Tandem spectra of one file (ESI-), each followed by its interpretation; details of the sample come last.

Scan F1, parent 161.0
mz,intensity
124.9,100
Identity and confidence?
Composition C6H3Cl2O-; not identified further. Possibly formed in the source. Observed at 2942 s. CE 35.

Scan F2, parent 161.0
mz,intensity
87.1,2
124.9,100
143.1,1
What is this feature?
Composition C6H3Cl2O-; not identified further. Possibly formed in the source. Observed at 2949 s. CE 35.

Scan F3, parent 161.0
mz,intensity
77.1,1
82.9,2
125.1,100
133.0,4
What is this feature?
Composition C6H3Cl2O-; not identified further. Possibly formed in the source. Observed at 2950 s. CE 35.

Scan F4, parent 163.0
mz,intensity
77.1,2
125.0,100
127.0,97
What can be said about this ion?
Likely inorganic or metal-containing ion. A better scan would help confirm this. Estimated probability 0.78. Observed at 2953 s. CE 35.

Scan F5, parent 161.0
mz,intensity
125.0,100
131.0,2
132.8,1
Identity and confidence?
Composition C6H3Cl2O-; not identified further. Possibly formed in the source. Observed at 2954 s. CE 35.

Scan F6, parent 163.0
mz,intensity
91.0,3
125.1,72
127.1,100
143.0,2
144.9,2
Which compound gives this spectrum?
Likely inorganic or metal-containing ion. A better scan would help confirm this. Estimated probability 0.78. Observed at 2954 s. CE 35.

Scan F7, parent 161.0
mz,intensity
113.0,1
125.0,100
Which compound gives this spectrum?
Tentative composition C6H3Cl2O-. Possibly formed in the source. Observed at 2955 s. CE 35.

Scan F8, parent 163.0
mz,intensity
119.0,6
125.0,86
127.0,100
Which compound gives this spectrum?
Likely inorganic or metal-containing ion. A better scan would help confirm this. Estimated probability 0.78. Observed at 2956 s. CE 35.

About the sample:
Listed for the study as a whole: Jatropha curcas, blank sample
Mass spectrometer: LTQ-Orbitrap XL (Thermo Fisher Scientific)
This injection: isolate: KDRI2022_SE15_JC0002; dev stage: stage 2; tissue: fruit
Project: Comparison of fruit metabolites among developmental stages of Jatropha curcas
